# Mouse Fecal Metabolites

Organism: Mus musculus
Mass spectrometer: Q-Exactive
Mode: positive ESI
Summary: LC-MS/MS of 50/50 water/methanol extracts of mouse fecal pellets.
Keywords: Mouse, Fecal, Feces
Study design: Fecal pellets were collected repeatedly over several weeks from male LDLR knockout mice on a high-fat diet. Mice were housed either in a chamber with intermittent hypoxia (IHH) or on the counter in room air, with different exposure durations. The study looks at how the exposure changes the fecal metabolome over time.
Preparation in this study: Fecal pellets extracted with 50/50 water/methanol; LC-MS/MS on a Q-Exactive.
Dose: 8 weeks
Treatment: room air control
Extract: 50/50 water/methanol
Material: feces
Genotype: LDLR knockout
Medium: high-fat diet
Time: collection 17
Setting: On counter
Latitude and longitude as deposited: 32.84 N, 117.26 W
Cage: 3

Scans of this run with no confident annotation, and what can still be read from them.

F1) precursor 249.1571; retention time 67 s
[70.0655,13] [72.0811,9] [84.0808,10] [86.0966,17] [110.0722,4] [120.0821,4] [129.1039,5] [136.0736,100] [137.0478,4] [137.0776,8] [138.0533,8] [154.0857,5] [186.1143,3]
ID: Low-mass fragments fit 86.0966 C5H12N+, 84.0808 C5H10N+, 72.0811 C4H10N+, 70.0655 C4H8N+. Often a marker: 86.0966 (leucine or isoleucine immonium); isomers are possible. No formula scored well. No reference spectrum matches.

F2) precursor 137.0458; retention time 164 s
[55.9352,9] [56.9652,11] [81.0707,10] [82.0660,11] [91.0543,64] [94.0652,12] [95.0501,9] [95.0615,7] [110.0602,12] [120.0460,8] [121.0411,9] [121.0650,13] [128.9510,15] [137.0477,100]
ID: Low-mass fragments fit 91.0543 C7H7+, 82.0660 C5H8N+. Often a marker: 91.0543 (benzyl or tropylium); isomers are possible. No formula scored well. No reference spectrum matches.

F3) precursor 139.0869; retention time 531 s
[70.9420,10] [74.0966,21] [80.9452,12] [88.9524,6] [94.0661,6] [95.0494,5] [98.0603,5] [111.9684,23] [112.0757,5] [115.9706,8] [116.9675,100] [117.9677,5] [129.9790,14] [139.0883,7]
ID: Ion C7H11N2O+, likely [M+H]+ of C7H10N2O; structure open. Some main peaks are unassigned, so the spectrum may be mixed.
